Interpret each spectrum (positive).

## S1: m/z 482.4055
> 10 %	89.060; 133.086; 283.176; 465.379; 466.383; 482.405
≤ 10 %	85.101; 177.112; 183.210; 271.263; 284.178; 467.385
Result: C25H56NO7+; most likely C25H52O7 as [M+NH4]+. No structure assigned. tR 407 s.

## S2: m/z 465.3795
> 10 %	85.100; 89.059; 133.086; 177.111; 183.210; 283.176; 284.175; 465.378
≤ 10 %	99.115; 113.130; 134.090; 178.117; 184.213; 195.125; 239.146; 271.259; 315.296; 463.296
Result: C25H53O7+; most likely C25H52O7 as [M+H]+. No structure assigned. Likely class: Organooxygen compounds. A better scan would help confirm this. tR 408 s.
Peak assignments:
85.100 = C6H13+
183.210 = C13H27+
465.378 = C25H53O7+ precursor
Possible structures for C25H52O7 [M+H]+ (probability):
0.27 CCCCCCCCCCCCCOCCOCCOCCOCCOCCOCCO
0.04 CC(C)CCCCCCCCCCOCCOCCOCCOCCOCCOCCO
0.69 none of these

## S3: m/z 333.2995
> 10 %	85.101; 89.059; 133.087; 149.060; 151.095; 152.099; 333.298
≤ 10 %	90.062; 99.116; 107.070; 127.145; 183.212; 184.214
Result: Tentatively 2-[2-(2-tridecoxyethoxy)ethoxy]ethanol, CCCCCCCCCCCCCOCCOCCOCCO or a related isomer (C19H40O4, [M+H]+). Likely class: Organooxygen compounds. tR 409 s.
Peak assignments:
85.101 = C6H13+
99.116 = C7H15+
107.070 = C4H11O3+
151.095 = C6H15O4+
333.298 = C19H41O4+ precursor
Possible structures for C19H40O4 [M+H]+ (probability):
0.41 2-[2-(2-tridecoxyethoxy)ethoxy]ethanol, CCCCCCCCCCCCCOCCOCCOCCO
0.59 none of these

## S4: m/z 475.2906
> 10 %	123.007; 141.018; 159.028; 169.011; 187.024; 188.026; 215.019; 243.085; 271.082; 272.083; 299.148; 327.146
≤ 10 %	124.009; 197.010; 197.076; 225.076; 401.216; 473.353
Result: C24H43O9+; most likely C24H42O9 as [M+H]+. No structure assigned. tR 410 s.

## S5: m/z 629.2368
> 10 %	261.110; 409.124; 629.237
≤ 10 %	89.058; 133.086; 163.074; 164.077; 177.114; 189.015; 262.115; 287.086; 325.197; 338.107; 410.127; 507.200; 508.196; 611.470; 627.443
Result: Best ion formula, uncertain: C34H38NaO10+. tR 412 s.
Peak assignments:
189.015 = C8H6NaO4+
261.110 = C13H18NaO4+
409.124 = C21H22NaO7+
507.200 = C29H31O8+
629.237 = C34H38NaO10+ precursor

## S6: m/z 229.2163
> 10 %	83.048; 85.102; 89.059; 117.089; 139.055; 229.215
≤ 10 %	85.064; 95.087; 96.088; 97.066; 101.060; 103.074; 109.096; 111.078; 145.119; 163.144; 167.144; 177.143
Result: C14H29O2+; most likely C14H28O2 as [M+H]+. No structure assigned. tR 413 s.

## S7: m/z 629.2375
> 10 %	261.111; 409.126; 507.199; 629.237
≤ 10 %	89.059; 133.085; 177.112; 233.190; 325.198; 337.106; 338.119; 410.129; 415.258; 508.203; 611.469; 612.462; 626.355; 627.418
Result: Best ion formula, uncertain: C34H38NaO10+. tR 413 s.
Peak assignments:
233.190 = C16H25O+
261.111 = C15H17O4+
337.106 = C20H17O5+
409.126 = C21H22NaO7+
507.199 = C29H31O8+
629.237 = C34H38NaO10+ precursor

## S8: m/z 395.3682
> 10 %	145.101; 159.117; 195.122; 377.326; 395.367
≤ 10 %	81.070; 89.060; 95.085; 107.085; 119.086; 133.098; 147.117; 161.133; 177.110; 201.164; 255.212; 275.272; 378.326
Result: Best ion formula, uncertain: C29H47+. A better scan would help confirm this. tR 416 s.

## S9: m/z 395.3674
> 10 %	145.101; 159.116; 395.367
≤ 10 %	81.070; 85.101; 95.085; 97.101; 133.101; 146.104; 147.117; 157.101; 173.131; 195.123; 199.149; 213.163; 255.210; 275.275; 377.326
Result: Best ion formula, uncertain: C29H47+. A better scan would help confirm this. tR 416 s.
Peak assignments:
81.070 = C6H9+
85.101 = C6H13+
95.085 = C7H11+
97.101 = C7H13+
133.101 = C10H13+
145.101 = C11H13+
147.117 = C11H15+
157.101 = C12H13+
159.116 = C12H15+
173.131 = C13H17+
199.149 = C15H19+
213.163 = C16H21+
255.210 = C19H27+
395.367 = C29H47+ precursor

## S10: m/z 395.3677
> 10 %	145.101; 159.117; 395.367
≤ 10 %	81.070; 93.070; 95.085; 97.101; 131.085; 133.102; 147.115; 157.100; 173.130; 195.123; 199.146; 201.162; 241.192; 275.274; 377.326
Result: Best ion formula, uncertain: C29H47+. Likely class: Steroids and steroid derivatives. tR 417 s.
Peak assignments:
81.070 = C6H9+
93.070 = C7H9+
95.085 = C7H11+
97.101 = C7H13+
131.085 = C10H11+
133.102 = C10H13+
145.101 = C11H13+
157.100 = C12H13+
159.117 = C12H15+
395.367 = C29H47+ precursor
Possible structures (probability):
0.19 Ikshusterol, CCC(CCC(C)C1CCC2C3C(O)C=C4CC(O)CCC4(C)C3CCC12C)C(C)C as [M+H-2H2O]+
0.04 Stigmast-4-ene-3,6-diol, CCC(CCC(C)C1CCC2C3CC(O)C4=CC(O)CCC4(C)C3CCC12C)C(C)C as [M+H-2H2O]+
0.04 CCC(CCC(C)C1CCC2C3C=CC4=CC=CCC4(C)C3CCC12C)C(C)C as [M+H]+
0.73 none of these

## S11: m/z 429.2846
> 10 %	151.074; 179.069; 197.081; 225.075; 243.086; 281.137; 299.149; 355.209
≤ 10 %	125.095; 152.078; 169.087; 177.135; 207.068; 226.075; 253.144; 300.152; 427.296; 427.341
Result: C23H41O7+; most likely C23H40O7 as [M+H]+. No structure assigned. A better scan would help confirm this. tR 418 s.
Peak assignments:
125.095 = C8H13O+
197.081 = C10H13O4+
225.075 = C11H13O5+
243.086 = C11H15O6+
299.149 = C15H23O6+

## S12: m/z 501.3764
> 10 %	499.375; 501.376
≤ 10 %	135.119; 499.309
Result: Best ion formula, uncertain: C26H54NaO7+. Another ion of the same compound would help confirm this. tR 420 s.

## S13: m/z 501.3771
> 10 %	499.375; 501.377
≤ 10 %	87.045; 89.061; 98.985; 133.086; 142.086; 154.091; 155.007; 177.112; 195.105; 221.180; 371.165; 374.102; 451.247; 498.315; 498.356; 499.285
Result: Best ion formula, uncertain: C26H54NaO7+. Another ion of the same compound would help confirm this. tR 422 s.

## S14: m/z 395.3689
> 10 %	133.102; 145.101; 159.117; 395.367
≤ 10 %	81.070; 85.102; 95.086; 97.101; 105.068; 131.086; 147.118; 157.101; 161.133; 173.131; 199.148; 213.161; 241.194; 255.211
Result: Best ion formula, uncertain: C29H47+. Likely class: Steroids and steroid derivatives. tR 422 s.
Peak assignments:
81.070 = C6H9+
85.102 = C6H13+
95.086 = C7H11+
97.101 = C7H13+
131.086 = C10H11+
145.101 = C11H13+
157.101 = C12H13+
159.117 = C12H15+
199.148 = C15H19+
241.194 = C18H25+
395.367 = C29H47+ precursor
Possible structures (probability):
0.19 Ikshusterol, CCC(CCC(C)C1CCC2C3C(O)C=C4CC(O)CCC4(C)C3CCC12C)C(C)C as [M+H-2H2O]+
0.04 Stigmast-4-ene-3,6-diol, CCC(CCC(C)C1CCC2C3CC(O)C4=CC(O)CCC4(C)C3CCC12C)C(C)C as [M+H-2H2O]+
0.04 CCC(CCC(C)C1CCC2C3C=CC4=CC=CCC4(C)C3CCC12C)C(C)C as [M+H]+
0.73 none of these

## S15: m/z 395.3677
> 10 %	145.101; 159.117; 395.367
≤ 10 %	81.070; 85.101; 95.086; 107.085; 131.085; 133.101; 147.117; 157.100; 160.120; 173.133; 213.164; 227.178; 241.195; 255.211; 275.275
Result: Best ion formula, uncertain: C29H47+. Likely class: Steroids and steroid derivatives. tR 423 s.
Peak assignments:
81.070 = C6H9+
85.101 = C6H13+
95.086 = C7H11+
107.085 = C8H11+
131.085 = C10H11+
133.101 = C10H13+
145.101 = C11H13+
147.117 = C11H15+
159.117 = C12H15+
213.164 = C16H21+
227.178 = C17H23+
241.195 = C18H25+
255.211 = C19H27+
395.367 = C29H47+ precursor
Possible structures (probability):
0.19 Ikshusterol, CCC(CCC(C)C1CCC2C3C(O)C=C4CC(O)CCC4(C)C3CCC12C)C(C)C as [M+H-2H2O]+
0.04 Stigmast-4-ene-3,6-diol, CCC(CCC(C)C1CCC2C3CC(O)C4=CC(O)CCC4(C)C3CCC12C)C(C)C as [M+H-2H2O]+
0.04 CCC(CCC(C)C1CCC2C3C=CC4=CC=CCC4(C)C3CCC12C)C(C)C as [M+H]+
0.73 none of these

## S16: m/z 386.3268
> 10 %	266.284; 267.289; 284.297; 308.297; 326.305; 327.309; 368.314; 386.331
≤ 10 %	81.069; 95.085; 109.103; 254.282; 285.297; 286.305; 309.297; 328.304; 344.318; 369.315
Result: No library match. Ranked ion formulas (unconfirmed): C22H44NO4+, score 0.93. Top candidate: [M+H]+ of C22H43NO4. Assuming C22H44NO4+: main product ions: 368.314 C22H42NO3+, 326.305 C20H40NO2+, 266.284 C18H36N+, 95.085 C7H11+. Mass differences fit C2H4O2 to 326.305. tR 424 s.

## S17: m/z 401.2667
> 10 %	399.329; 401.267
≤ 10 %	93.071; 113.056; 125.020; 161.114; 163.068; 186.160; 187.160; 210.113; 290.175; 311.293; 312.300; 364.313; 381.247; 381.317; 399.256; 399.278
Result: Composition C23H38NaO4+; not identified further. Another ion of the same compound would help confirm this. tR 424 s.

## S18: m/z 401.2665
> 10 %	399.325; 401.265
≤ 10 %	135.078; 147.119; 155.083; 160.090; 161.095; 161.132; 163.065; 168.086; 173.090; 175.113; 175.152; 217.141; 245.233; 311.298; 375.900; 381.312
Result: Best ion formula, uncertain: C23H38NaO4+. Another ion of the same compound would help confirm this. tR 424 s.

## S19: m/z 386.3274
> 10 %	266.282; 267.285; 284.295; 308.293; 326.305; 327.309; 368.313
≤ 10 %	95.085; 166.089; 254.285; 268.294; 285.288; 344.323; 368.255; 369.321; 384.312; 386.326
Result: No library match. Formula: undetermined. Mass differences fit C2H4O2 to 326.305. Low-mass fragments fit 95.085 C7H11+. tR 425 s.

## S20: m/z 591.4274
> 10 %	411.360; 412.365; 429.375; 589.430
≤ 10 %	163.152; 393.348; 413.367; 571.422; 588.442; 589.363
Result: Best ion formula, uncertain: C35H59O7+. A better scan would help confirm this. tR 427 s.

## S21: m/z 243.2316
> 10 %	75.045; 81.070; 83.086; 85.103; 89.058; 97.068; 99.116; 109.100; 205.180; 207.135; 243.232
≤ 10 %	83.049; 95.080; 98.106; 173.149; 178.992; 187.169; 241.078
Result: C15H31O2+; most likely C15H30O2 as [M+H]+. No structure assigned. tR 427 s.

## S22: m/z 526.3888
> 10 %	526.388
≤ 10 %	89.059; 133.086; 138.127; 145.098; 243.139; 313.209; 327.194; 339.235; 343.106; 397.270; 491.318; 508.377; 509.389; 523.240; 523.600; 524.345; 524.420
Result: Best ion formula, uncertain: C33H52NO4+. tR 427 s.

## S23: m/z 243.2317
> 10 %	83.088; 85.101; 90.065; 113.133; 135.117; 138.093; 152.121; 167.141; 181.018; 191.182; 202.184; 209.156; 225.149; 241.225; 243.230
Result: Best ion formula, uncertain: C15H31O2+. tR 428 s.

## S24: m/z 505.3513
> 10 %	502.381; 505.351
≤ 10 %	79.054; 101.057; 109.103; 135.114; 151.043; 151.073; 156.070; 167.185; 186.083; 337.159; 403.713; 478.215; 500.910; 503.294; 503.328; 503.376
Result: Best ion formula, uncertain: C30H49O6+. A better scan would help confirm this. tR 430 s.

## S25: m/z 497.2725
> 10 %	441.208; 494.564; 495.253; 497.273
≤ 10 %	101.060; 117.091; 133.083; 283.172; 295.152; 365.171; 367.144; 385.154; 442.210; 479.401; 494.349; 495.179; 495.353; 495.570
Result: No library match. Formula: undetermined. Low-mass fragments fit 117.091 C6H13O2+. tR 431 s.

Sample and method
Organism or sample type: Homo sapiens
Instrument: maXis
Material: feces
Title: Danone fermentation study
